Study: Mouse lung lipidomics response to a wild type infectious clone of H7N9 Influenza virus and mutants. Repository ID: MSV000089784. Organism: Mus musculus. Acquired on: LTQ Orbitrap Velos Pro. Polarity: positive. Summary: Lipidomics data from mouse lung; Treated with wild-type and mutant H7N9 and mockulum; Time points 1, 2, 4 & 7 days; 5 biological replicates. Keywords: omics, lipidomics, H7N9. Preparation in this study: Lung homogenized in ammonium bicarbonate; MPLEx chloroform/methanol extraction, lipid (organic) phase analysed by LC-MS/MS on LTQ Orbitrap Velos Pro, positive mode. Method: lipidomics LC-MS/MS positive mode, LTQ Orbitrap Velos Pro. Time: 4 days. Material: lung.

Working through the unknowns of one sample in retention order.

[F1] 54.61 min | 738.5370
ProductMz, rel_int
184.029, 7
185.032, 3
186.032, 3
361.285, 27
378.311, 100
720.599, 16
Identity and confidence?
C42H77NO7P+; most likely C42H76NO7P as [M+H]+. No structure assigned. Class: Glycerophospholipids. This scan alone may not settle the call.
Assigned peaks: m/z 378.311 C20H45NO3P+; m/z 361.285 C20H42O3P+

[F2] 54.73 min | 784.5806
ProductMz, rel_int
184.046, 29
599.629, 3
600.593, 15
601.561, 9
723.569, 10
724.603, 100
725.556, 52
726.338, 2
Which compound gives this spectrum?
Ion formula probably C44H83NO8P+. This scan alone may not settle the call.

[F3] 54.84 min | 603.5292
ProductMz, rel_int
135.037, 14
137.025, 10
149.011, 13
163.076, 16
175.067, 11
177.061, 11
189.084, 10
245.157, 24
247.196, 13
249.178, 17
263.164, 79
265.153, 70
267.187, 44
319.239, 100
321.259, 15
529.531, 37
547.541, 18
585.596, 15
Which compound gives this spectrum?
The ion is C39H71O4+. This scan alone may not settle the call.

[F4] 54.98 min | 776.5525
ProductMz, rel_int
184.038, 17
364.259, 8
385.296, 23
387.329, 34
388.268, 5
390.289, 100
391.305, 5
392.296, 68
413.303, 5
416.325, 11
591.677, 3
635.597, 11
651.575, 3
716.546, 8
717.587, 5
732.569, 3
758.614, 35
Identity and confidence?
Ion formula probably C45H79NO7P+. Class: Glycerophospholipids.
Assigned peaks: m/z 635.597 C44H77NO+•; m/z 416.325 C27H44O3+•; m/z 413.303 C27H41O3+; m/z 385.296 C25H39NO2+•; m/z 364.259 C18H39NO4P+; m/z 184.038 C11H6NO2+

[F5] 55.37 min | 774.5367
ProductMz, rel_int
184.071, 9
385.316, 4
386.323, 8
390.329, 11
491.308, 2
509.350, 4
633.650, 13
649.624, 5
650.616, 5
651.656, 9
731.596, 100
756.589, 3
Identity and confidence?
The ion is C45H77NO7P+. This scan alone may not settle the call. Some main peaks are unassigned, so the spectrum may be mixed.

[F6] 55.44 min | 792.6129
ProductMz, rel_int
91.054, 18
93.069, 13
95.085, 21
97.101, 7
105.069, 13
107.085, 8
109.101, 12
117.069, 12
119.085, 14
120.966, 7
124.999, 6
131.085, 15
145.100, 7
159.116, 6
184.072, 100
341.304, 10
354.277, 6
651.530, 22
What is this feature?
Small ions: 159.116 C12H15+, 145.100 C11H13+, 131.085 C10H11+, 119.085 C9H11+, 117.069 C9H9+, 109.101 C8H13+, 107.085 C8H11+, 105.069 C8H9+, 97.101 C7H13+, 95.085 C7H11+, 93.069 C7H9+, 91.054 C7H7+. Commonly read as 91.054 (benzyl or tropylium), though other structures fit. No formula scored well. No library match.

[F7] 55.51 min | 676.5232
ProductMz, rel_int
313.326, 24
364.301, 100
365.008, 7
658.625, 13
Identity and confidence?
The ion is C37H75NO7P+. This scan alone may not settle the call.

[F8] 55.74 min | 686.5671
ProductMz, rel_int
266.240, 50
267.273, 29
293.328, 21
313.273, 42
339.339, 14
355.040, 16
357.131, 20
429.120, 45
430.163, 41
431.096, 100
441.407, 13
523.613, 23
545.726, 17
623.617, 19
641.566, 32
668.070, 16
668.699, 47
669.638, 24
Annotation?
Ion formula probably C43H76NO5+. This scan alone may not settle the call.

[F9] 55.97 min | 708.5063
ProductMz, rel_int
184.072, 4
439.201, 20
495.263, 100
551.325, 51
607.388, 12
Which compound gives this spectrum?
Tentative formulas, best first: C44H71NO4P+ (96% of fragment height). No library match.

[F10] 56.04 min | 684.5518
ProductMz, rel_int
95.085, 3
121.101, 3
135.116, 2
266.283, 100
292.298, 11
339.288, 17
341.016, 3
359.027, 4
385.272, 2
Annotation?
Ion formula probably C43H74NO5+.
Assigned peaks: m/z 339.288 C21H39O3+; m/z 292.298 C20H38N+; m/z 266.283 C18H36N+

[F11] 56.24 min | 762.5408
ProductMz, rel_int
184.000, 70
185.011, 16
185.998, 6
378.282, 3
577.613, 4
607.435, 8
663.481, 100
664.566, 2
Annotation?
Ion formula probably C44H77NO7P+. This scan alone may not settle the call.

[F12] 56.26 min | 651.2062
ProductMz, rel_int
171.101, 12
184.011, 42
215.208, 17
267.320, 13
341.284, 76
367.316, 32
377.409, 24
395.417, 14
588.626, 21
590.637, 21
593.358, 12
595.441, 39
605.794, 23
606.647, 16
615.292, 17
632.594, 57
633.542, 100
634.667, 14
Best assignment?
Small ions: 171.101 C9H15O3+. No formula scored well. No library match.

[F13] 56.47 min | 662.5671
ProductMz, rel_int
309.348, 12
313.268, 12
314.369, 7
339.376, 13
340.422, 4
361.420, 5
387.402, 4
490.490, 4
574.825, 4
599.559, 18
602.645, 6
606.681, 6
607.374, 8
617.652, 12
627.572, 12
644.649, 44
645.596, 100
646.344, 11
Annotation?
Ion formula probably C41H76NO5+. Some main peaks are unassigned, so the spectrum may be mixed.

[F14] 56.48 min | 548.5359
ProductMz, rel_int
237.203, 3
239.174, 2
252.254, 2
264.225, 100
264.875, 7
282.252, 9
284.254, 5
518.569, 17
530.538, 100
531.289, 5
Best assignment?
The ion is C36H70NO2+. This scan alone may not settle the call. Some main peaks are unassigned, so the spectrum may be mixed.

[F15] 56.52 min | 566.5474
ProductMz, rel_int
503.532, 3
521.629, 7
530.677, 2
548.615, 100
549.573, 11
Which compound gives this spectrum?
Ion formula probably C36H72NO3+. This scan alone may not settle the call. Some main peaks are unassigned, so the spectrum may be mixed.

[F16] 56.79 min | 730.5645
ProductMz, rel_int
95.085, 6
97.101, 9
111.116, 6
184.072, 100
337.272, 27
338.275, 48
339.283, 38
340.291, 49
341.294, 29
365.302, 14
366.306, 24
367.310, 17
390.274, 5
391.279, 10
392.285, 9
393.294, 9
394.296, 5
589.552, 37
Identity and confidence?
Small ions: 111.116 C8H15+, 97.101 C7H13+, 95.085 C7H11+. No formula scored well. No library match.

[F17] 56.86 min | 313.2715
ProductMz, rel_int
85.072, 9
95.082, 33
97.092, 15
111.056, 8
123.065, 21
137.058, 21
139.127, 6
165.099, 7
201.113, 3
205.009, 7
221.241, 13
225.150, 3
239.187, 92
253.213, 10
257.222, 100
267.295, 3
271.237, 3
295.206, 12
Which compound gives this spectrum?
The ion is C19H37O3+. This scan alone may not settle the call. Some main peaks are unassigned, so the spectrum may be mixed.

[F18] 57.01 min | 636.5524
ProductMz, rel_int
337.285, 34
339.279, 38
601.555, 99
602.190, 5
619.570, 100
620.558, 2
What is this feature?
Reads as inorganic or metal-containing ion.

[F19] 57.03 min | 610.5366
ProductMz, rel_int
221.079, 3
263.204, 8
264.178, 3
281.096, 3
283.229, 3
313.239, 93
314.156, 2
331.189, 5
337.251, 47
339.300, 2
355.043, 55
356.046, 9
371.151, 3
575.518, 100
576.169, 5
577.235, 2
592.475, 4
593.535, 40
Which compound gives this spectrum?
Ion formula probably C37H72NO5+. Some main peaks are unassigned, so the spectrum may be mixed.

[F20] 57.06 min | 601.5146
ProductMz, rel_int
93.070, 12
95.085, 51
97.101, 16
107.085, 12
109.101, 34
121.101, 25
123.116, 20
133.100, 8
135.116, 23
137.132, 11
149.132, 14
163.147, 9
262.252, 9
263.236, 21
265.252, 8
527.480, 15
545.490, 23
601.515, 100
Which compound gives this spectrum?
Ion formula probably C39H69O4+.
Assigned peaks: m/z 601.515 C39H69O4+ precursor; m/z 545.490 C36H65O3+ (C3H4O lost); m/z 527.480 C36H63O2+ (C3H6O2 lost); m/z 265.252 C18H33O+; m/z 263.236 C18H31O+; m/z 163.147 C12H19+; m/z 149.132 C11H17+; m/z 137.132 C10H17+; m/z 135.116 C10H15+; m/z 133.100 C10H13+; m/z 123.116 C9H15+; m/z 121.101 C9H13+; m/z 109.101 C8H13+; m/z 107.085 C8H11+; m/z 97.101 C7H13+; m/z 95.085 C7H11+; m/z 93.070 C7H9+

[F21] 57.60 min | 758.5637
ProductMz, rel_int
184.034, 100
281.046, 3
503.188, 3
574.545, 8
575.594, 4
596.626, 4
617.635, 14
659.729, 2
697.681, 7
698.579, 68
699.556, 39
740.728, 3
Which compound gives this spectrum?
Ion formula probably C42H81NO8P+. This scan alone may not settle the call.

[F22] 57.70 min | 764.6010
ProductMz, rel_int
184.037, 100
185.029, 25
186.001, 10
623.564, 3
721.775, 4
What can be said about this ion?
Ion formula probably C42H85NO8P+. What was isolated is the M+2 isotope of that ion.

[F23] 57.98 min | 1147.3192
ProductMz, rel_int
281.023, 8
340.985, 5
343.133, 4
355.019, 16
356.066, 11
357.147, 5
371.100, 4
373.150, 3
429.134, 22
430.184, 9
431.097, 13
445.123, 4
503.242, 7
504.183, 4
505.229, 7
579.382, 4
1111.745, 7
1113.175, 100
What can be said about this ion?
Ion formula probably C54H60NaO26+. Some main peaks are unassigned, so the spectrum may be mixed.

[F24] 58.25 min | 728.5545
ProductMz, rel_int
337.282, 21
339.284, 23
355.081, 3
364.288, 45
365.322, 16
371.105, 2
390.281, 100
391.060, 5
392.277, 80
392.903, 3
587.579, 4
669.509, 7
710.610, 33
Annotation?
The ion is C41H79NO7P+. This scan alone may not settle the call.

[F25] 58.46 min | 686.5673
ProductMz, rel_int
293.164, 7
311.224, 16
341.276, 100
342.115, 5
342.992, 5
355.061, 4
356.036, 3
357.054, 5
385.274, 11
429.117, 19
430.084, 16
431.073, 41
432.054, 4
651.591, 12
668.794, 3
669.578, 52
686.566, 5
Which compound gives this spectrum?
The ion is C43H76NO5+. This scan alone may not settle the call. Some main peaks are unassigned, so the spectrum may be mixed.
